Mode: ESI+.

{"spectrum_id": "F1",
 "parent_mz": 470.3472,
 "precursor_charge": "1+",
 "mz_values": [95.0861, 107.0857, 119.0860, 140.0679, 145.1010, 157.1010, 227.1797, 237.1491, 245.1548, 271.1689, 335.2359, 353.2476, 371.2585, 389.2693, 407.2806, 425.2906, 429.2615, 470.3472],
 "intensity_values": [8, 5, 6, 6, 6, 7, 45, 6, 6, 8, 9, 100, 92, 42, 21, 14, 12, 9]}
Ion formula probably C26H48NO6+. Retention 283 s.
Peak formulas, by exact mass: m/z 95.0861 C7H11+ | m/z 107.0857 C8H11+ | m/z 119.0860 C9H11+ | m/z 145.1010 C11H13+ | m/z 157.1010 C12H13+ | m/z 227.1797 C17H23+ | m/z 237.1491 C14H21O3+ | m/z 245.1548 C16H21O2+ | m/z 353.2476 C24H33O2+ loss of C2H15NO4 | m/z 371.2585 C24H35O3+ loss of C2H13NO3 | m/z 389.2693 C24H37O4+ loss of C2H11NO2 | m/z 407.2806 C24H39O5+ loss of C2H9NO | m/z 425.2906 C24H41O6+ loss of C2H7N | m/z 470.3472 C26H48NO6+ (precursor)

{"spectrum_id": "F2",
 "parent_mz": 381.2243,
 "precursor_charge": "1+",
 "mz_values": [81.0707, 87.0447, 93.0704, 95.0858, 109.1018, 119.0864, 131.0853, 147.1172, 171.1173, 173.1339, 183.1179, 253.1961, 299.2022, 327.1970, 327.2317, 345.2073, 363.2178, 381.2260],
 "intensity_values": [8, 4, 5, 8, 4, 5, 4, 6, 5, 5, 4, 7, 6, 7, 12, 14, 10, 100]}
Ion formula probably C19H34NaO6+. This ion alone may not settle the call. Retention 288 s.
Peak formulas, by exact mass: m/z 81.0707 C6H9+ | m/z 87.0447 C4H7O2+ | m/z 93.0704 C7H9+ | m/z 95.0858 C7H11+ | m/z 109.1018 C8H13+ | m/z 119.0864 C9H11+ | m/z 131.0853 C10H11+ | m/z 147.1172 C11H15+ | m/z 171.1173 C13H15+ | m/z 183.1179 C14H15+ loss of C5H19NaO6 | m/z 381.2260 C19H34NaO6+ (precursor)

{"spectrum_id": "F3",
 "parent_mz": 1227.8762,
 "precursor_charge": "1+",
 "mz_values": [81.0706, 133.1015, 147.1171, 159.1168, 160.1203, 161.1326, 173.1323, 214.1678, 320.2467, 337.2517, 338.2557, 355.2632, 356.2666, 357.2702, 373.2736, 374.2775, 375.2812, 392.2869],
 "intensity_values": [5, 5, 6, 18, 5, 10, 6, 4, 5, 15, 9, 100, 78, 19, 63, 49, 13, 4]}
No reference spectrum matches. No confident formula. Low-mass fragments fit 173.1323 C13H17+, 161.1326 C12H17+, 159.1168 C12H15+, 147.1171 C11H15+. Retention 289 s.

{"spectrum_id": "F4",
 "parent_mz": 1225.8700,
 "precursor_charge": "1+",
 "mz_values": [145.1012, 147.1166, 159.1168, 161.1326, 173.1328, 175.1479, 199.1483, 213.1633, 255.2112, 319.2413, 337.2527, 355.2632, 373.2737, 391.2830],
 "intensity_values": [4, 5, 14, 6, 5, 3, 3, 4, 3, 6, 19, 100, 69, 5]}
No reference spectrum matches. No confident formula. Low-mass fragments fit 173.1328 C13H17+, 161.1326 C12H17+, 159.1168 C12H15+, 147.1166 C11H15+. Retention 291 s.

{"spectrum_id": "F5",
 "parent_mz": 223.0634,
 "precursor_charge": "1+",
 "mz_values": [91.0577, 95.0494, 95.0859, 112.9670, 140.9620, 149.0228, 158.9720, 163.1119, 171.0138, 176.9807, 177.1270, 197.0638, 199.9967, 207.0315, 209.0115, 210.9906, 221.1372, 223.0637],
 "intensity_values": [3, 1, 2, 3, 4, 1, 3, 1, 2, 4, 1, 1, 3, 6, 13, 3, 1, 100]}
Probably not a sample metabolite as such: chromium adduct ion, CrC7H18NO2Na+. Retention 293 s.

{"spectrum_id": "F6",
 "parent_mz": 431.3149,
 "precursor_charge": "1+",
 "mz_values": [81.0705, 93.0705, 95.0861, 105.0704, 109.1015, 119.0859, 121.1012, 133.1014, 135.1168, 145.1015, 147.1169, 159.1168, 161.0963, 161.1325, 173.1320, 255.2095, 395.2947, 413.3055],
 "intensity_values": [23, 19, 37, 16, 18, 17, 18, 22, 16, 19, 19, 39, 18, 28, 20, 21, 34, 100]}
Likely CC(CCCC(CO)C(=O)O)C1CCC2C3C(O)CC4CC(O)CCC4(C)C3CC(O)C12C or a close isomer (C27H46O6, [M+H-2H2O]+). Retention 293 s.
Possible structures for C27H46O6 [M+H-2H2O]+ (probability): CC(CCCC(CO)C(=O)O)C1CCC2C3C(O)CC4CC(O)CCC4(C)C3CC(O)C12C, p=0.31 | CC(CCC(O)C(C)C(=O)O)C1CCC2C3C(O)CC4CC(O)CCC4(C)C3CC(O)C12C, p=0.07 | CC(CC(O)CC(C)C1CCC2C3C(O)CC4CC(O)CCC4(C)C3CC(O)C12C)C(=O)O, p=0.04 | other, p=0.58
Peak formulas, by exact mass: m/z 81.0705 C6H9+ | m/z 93.0705 C7H9+ | m/z 95.0861 C7H11+ | m/z 105.0704 C8H9+ | m/z 109.1015 C8H13+ | m/z 119.0859 C9H11+ | m/z 133.1014 C10H13+ | m/z 135.1168 C10H15+ | m/z 145.1015 C11H13+ | m/z 147.1169 C11H15+ | m/z 159.1168 C12H15+ | m/z 161.0963 C11H13O+ | m/z 161.1325 C12H17+ | m/z 173.1320 C13H17+ | m/z 395.2947 C27H39O2+ loss of 2 H2O | m/z 413.3055 C27H41O3+ loss of H2O

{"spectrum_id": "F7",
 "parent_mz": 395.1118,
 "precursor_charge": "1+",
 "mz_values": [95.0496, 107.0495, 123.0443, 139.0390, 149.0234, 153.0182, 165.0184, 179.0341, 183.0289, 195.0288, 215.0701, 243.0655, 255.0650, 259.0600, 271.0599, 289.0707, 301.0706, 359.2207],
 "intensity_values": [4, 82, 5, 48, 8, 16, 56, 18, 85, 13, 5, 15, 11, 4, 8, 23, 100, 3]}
Ion C22H19O7+, likely [M+H]+ of C22H18O7; structure open. Retention 295 s.
Possible structures for C22H18O7 [M+H]+ (probability): O=C1c2c(O)cc(O)c(Cc3ccccc3O)c2OC(c2ccc(O)cc2)C1O (in silico), p=0.11 | Gericudranin E, O=C1c2c(cc(O)c(Cc3ccc(O)cc3)c2O)OC(c2ccc(O)cc2)C1O, p=0.04 | O=C1c2c(cc(O)c(Cc3ccccc3O)c2O)OC(c2ccc(O)cc2)C1O (in silico), p=0.03 | other, p=0.82
Peak formulas, by exact mass: m/z 107.0495 C7H7O+ | m/z 123.0443 C7H7O2+ | m/z 139.0390 C7H7O3+ | m/z 149.0234 C8H5O3+ | m/z 153.0182 C7H5O4+ | m/z 165.0184 C8H5O4+ | m/z 179.0341 C9H7O4+ | m/z 183.0289 C8H7O5+ | m/z 195.0288 C9H7O5+ | m/z 215.0701 C13H11O3+ loss of C9H8O4 | m/z 243.0655 C14H11O4+ loss of C8H8O3 | m/z 255.0650 C15H11O4+ loss of C7H8O3 | m/z 259.0600 C14H11O5+ loss of C8H8O2 | m/z 271.0599 C15H11O5+ loss of C7H8O2 | m/z 289.0707 C15H13O6+ loss of C7H6O | m/z 301.0706 C16H13O6+ loss of C6H6O

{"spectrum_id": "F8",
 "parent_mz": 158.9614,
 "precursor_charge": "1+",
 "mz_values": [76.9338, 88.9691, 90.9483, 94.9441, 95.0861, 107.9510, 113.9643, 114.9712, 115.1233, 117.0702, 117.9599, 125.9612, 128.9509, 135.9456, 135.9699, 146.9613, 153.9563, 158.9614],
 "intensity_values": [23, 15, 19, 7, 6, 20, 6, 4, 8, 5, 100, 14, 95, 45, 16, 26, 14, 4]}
Reads as inorganic or metal-containing ion. Retention 300 s.

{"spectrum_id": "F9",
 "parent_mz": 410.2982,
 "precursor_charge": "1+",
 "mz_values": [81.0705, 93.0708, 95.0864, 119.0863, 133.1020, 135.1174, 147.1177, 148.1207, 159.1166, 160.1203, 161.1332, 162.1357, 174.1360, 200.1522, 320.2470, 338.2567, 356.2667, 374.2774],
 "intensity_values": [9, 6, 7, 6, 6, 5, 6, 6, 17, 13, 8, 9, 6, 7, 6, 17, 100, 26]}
Ion formula C24H41O5+; adduct and structure open. The selected precursor is its M+1 isotope peak. Retention 302 s.

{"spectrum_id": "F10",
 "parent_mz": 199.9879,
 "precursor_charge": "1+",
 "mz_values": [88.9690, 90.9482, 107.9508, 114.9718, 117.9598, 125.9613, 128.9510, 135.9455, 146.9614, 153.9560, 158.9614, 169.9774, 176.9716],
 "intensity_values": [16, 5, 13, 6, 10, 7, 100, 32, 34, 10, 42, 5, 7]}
Reads as inorganic or metal-containing ion. Retention 305 s.

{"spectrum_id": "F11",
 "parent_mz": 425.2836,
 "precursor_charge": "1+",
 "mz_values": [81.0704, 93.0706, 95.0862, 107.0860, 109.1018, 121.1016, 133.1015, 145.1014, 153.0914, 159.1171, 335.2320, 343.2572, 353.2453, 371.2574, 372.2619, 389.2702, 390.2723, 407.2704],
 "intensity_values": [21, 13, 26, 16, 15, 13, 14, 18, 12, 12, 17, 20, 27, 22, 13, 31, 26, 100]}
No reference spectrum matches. No confident formula. Low-mass fragments fit 159.1171 C12H15+, 145.1014 C11H13+, 133.1015 C10H13+, 109.1018 C8H13+, 107.0860 C8H11+, 95.0862 C7H11+, 93.0706 C7H9+, 81.0704 C6H9+. Retention 306 s.

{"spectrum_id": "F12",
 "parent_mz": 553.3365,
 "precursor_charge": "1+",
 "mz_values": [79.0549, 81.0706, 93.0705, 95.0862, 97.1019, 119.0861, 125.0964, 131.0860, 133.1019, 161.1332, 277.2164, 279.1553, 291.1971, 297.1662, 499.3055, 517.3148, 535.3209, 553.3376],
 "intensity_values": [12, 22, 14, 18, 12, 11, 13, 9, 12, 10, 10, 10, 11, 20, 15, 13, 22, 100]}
Ion formula probably C30H49O9+. Retention 306 s.
Possible structures for C30H48O9 [M+H]+ (probability): CCC(O)C(C)C1OC1CC(C)C=CC=C(C)C1OC(=O)CC(O)CCC(O)(COC(C)=O)C(O)C=CC1C, p=0.04 | Pladienolide E, CCC(O)C(C)(O)C1OC1CC(C)C=CC=C(C)C1OC(=O)CC(O)CCC(C)(O)C(OC(C)=O)C=CC1C, p=0.03 | CCC(O)C(C)C1OC1CC(C)(O)C=CC=C(C)C1OC(=O)CC(O)CCC(C)(OC)C(OC=O)C=CC1C, p=0.03 | other, p=0.90
Peak formulas, by exact mass: m/z 79.0549 C6H7+ | m/z 81.0706 C6H9+ | m/z 93.0705 C7H9+ | m/z 95.0862 C7H11+ | m/z 97.1019 C7H13+ | m/z 119.0861 C9H11+ | m/z 125.0964 C8H13O+ | m/z 131.0860 C10H11+ | m/z 133.1019 C10H13+ | m/z 161.1332 C12H17+ | m/z 277.2164 C18H29O2+ | m/z 291.1971 C18H27O3+ | m/z 499.3055 C30H43O6+ loss of 3 H2O | m/z 553.3376 C30H49O9+ (precursor)

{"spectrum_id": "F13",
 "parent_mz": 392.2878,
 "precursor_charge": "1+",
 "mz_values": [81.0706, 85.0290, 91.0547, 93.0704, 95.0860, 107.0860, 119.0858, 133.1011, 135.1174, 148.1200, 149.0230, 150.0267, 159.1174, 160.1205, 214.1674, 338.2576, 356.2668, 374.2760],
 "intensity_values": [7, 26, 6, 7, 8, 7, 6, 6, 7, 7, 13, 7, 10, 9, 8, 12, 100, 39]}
Ion formula C24H39O4+; adduct and structure open. The selected precursor is its M+1 isotope peak. Retention 308 s.

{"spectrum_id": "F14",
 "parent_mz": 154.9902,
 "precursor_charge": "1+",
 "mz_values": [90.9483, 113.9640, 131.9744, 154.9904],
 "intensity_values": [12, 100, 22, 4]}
Reads as inorganic or metal-containing ion. Retention 309 s.

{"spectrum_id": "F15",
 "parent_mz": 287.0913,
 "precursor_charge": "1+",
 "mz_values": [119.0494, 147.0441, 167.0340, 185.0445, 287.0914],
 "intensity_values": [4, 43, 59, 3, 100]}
Tentatively Sakuranetin, COc1cc(O)c2c(c1)OC(c1ccc(O)cc1)CC2=O (C16H14O5, [M+H]+). Likely class: Flavonoids. Retention 312 s.
Possible structures for C16H14O5 [M+H]+ (probability): Sakuranetin, COc1cc(O)c2c(c1)OC(c1ccc(O)cc1)CC2=O, p=0.59 | other, p=0.41
Peak formulas, by exact mass: m/z 119.0494 C8H7O+ loss of C8H8O4 | m/z 147.0441 C9H7O2+ loss of C7H8O3 | m/z 167.0340 C8H7O4+ loss of C8H8O | m/z 185.0445 C8H9O5+ loss of C8H6 | m/z 287.0914 C16H15O5+ (precursor)

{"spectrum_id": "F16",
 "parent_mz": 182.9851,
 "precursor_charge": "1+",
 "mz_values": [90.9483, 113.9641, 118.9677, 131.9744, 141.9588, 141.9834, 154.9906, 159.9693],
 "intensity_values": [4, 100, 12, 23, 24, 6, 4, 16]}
Reads as inorganic or metal-containing ion. Retention 314 s.

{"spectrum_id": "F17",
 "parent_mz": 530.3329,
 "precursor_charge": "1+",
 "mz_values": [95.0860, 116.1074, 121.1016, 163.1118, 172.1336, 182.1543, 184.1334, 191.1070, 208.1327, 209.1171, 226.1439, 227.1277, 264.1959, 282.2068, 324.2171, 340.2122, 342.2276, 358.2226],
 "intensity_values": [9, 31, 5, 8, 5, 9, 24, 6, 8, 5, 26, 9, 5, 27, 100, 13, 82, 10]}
Ion formula probably C27H48NO9+. Retention 315 s.
Peak formulas, by exact mass: m/z 95.0860 C7H11+ | m/z 116.1074 C6H14NO+ | m/z 163.1118 C11H15O+ | m/z 172.1336 C9H18NO2+ | m/z 182.1543 C11H20NO+ | m/z 184.1334 C10H18NO2+ | m/z 191.1070 C12H15O2+ | m/z 208.1327 C12H18NO2+ | m/z 209.1171 C12H17O3+ | m/z 226.1439 C12H20NO3+ | m/z 227.1277 C12H19O4+ | m/z 264.1959 C16H26NO2+ | m/z 282.2068 C16H28NO3+ | m/z 324.2171 C18H30NO4+ | m/z 340.2122 C18H30NO5+ loss of C9H18O4 | m/z 342.2276 C18H32NO5+ loss of C9H16O4 | m/z 358.2226 C18H32NO6+ loss of C9H16O3

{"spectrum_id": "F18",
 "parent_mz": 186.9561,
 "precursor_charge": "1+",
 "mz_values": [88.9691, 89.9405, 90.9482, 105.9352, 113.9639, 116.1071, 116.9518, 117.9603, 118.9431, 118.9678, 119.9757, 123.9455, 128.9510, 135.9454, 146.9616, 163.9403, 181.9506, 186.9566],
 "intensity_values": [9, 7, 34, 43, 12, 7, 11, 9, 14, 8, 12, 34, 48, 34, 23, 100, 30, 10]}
Reads as inorganic or metal-containing ion. Retention 320 s.

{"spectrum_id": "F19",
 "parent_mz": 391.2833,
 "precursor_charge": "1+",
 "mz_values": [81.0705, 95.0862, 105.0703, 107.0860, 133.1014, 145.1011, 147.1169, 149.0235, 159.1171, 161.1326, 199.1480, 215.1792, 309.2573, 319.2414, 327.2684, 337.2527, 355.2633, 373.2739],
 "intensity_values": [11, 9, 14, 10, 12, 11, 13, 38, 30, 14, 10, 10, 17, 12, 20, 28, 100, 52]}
Likely 12-Ketolithocholic acid, CC(CCC(=O)O)C1CCC2C3CCC4CC(O)CCC4(C)C3CC(=O)C12C or a close isomer (C24H38O4, [M+H]+). Likely class: Steroids and steroid derivatives. Retention 320 s.
Possible structures for C24H38O4 [M+H]+ (probability): 12-Ketolithocholic acid, CC(CCC(=O)O)C1CCC2C3CCC4CC(O)CCC4(C)C3CC(=O)C12C, p=0.28 | 3beta-Hydroxy-11-oxo-5beta-cholan-24-oic Acid, CC(CCC(=O)O)C1CCC2C3CCC4CC(O)CCC4(C)C3C(=O)CC12C, p=0.12 | 3alpha,7beta-Dihydroxy-5beta-chol-22-en-24-oic Acid, CC(C=CC(=O)O)C1CCC2C3C(O)CC4CC(O)CCC4(C)C3CCC12C, p=0.06 | 7beta-Hydroxy-12-oxo-5beta-cholan-24-oic Acid, CC(CCC(=O)O)C1CCC2C3C(O)CC4CCCCC4(C)C3CC(=O)C12C, p=0.05 | other, p=0.49
Peak formulas, by exact mass: m/z 81.0705 C6H9+ | m/z 95.0862 C7H11+ | m/z 105.0703 C8H9+ | m/z 107.0860 C8H11+ | m/z 133.1014 C10H13+ | m/z 145.1011 C11H13+ | m/z 147.1169 C11H15+ | m/z 149.0235 C8H5O3+ | m/z 159.1171 C12H15+ | m/z 161.1326 C12H17+ | m/z 199.1480 C15H19+ loss of C9H20O4 | m/z 215.1792 C16H23+ loss of C8H16O4 | m/z 309.2573 C23H33+ loss of CH6O4 | m/z 327.2684 C23H35O+ loss of CH2O2 + H2O | m/z 337.2527 C24H33O+ loss of 3 H2O | m/z 355.2633 C24H35O2+ loss of 2 H2O | m/z 373.2739 C24H37O3+ loss of H2O

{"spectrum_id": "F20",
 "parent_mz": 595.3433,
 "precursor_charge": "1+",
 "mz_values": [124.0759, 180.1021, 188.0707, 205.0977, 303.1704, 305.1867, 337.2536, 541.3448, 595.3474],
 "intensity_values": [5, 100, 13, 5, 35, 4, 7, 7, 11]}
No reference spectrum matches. Tentative formulas, best first: C27H51N2O12+ (91% of fragment height). Assuming C27H51N2O12+: fragments: 337.2536 C24H33O+, 305.1867 C17H25N2O3+, 303.1704 C17H23N2O3+, 205.0977 C11H13N2O2+, 188.0707 C11H10NO2+, 180.1021 C10H14NO2+, 124.0759 C7H10NO+. Retention 321 s.

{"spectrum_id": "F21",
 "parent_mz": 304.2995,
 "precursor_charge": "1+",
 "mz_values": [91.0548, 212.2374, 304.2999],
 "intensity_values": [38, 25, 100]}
Benzododecinium, CCCCCCCCCCCC[N+](C)(C)Cc1ccccc1 or a close isomer (C21H38N, [M]+). Retention 321 s.
Possible structures for C21H38N [M]+ (probability): Benzododecinium, CCCCCCCCCCCC[N+](C)(C)Cc1ccccc1, p=0.97 | other, p=0.03
Peak formulas, by exact mass: m/z 91.0548 C7H7+ | m/z 212.2374 C14H30N+ loss of C7H8 | m/z 304.2999 C21H38N+ (precursor)

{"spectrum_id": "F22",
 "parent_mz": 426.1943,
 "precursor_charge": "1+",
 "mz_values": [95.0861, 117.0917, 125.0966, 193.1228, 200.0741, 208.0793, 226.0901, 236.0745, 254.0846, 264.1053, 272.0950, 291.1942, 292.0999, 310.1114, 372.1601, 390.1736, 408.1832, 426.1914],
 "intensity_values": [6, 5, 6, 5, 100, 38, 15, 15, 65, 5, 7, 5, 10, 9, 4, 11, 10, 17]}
Ion formula probably C21H32NO6S+. Retention 322 s.
Peak formulas, by exact mass: m/z 95.0861 C7H11+ | m/z 117.0917 C6H13O2+ | m/z 125.0966 C8H13O+ | m/z 193.1228 C12H17O2+ | m/z 200.0741 C9H14NO2S+ | m/z 208.0793 C11H14NOS+ | m/z 226.0901 C11H16NO2S+ | m/z 236.0745 C12H14NO2S+ loss of C9H18O4 | m/z 254.0846 C12H16NO3S+ loss of C9H16O3 | m/z 264.1053 C14H18NO2S+ loss of C7H14O4 | m/z 272.0950 C12H18NO4S+ loss of C9H14O2 | m/z 292.0999 C15H18NO3S+ loss of C6H14O3 | m/z 310.1114 C15H20NO4S+ loss of C6H12O2 | m/z 390.1736 C21H28NO4S+ loss of 2 H2O | m/z 426.1914 C21H32NO6S+ (precursor)

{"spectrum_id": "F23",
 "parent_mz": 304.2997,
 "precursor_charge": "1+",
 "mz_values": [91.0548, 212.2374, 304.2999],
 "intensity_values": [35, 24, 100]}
Benzododecinium, CCCCCCCCCCCC[N+](C)(C)Cc1ccccc1 or a close isomer (C21H38N, [M]+). Retention 327 s.
Possible structures for C21H38N [M]+ (probability): Benzododecinium, CCCCCCCCCCCC[N+](C)(C)Cc1ccccc1, p=0.97 | other, p=0.03
Peak formulas, by exact mass: m/z 91.0548 C7H7+ | m/z 212.2374 C14H30N+ loss of C7H8 | m/z 304.2999 C21H38N+ (precursor)

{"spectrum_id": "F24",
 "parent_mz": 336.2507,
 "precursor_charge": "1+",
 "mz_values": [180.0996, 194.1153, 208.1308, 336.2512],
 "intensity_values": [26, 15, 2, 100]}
Ion C18H35NNaO3+, likely [M+Na]+ of C18H35NO3; structure open. Likely class: Carboxylic acids and derivatives. This scan alone may not settle the call. Retention 331 s.
Possible structures for C18H35NO3 [M+Na]+ (probability): N-palmitoylglycine, CCCCCCCCCCCCCCCC(=O)NCC(=O)O, p=0.25 | other, p=0.75
Peak formulas, by exact mass: m/z 180.0996 C8H15NNaO2+ loss of C10H20O | m/z 194.1153 C9H17NNaO2+ loss of C9H18O | m/z 208.1308 C10H19NNaO2+ loss of C8H16O | m/z 336.2512 C18H35NNaO3+ (precursor)

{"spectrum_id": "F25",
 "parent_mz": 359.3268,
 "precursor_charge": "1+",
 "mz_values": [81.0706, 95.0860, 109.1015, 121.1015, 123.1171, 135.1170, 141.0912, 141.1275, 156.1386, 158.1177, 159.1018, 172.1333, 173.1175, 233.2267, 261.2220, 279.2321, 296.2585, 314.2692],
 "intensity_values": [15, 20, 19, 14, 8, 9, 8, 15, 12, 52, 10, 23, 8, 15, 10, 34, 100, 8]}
Ion formula probably C20H43N2O3+. Retention 331 s.
Peak formulas, by exact mass: m/z 81.0706 C6H9+ | m/z 95.0860 C7H11+ | m/z 109.1015 C8H13+ | m/z 123.1171 C9H15+ | m/z 135.1170 C10H15+ | m/z 141.0912 C8H13O2+ | m/z 141.1275 C9H17O+ | m/z 156.1386 C9H18NO+ | m/z 158.1177 C8H16NO2+ | m/z 159.1018 C8H15O3+ | m/z 172.1333 C9H18NO2+ loss of C11H25NO | m/z 173.1175 C9H17O3+ loss of C11H26N2 | m/z 233.2267 C17H29+ loss of C3H14N2O3 | m/z 296.2585 C18H34NO2+ loss of C2H9NO | m/z 314.2692 C18H36NO3+ loss of C2H7N

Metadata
Organism: Mus musculus
MS platform: Q Exactive
Study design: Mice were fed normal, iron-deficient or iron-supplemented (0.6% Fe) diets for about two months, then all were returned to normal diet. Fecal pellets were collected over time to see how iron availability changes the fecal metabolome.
Diet phase: returned to normal diet
Material: feces
Extract: methanol-water (4:1)
Treatment: iron-supplemented diet (0.6% Fe)
Health: healthy
Time: day 75
Method: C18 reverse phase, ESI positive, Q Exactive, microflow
Study: 09182020 Mouse diet study microflow
